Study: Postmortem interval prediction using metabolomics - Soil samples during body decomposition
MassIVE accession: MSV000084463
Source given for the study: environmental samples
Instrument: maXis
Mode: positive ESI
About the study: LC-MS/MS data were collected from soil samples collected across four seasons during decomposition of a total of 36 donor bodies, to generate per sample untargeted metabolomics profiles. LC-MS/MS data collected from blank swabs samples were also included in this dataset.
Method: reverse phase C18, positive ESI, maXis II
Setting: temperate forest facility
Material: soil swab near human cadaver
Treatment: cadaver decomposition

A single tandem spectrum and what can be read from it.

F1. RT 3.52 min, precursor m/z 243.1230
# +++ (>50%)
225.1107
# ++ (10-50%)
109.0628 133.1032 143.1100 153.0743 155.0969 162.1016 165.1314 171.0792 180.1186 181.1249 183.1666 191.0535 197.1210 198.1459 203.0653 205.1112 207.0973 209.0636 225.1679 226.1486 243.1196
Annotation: Best ion formula, uncertain: C12H19O5+. This scan alone may not settle the call. Much of the strong signal is not assigned to this ion.
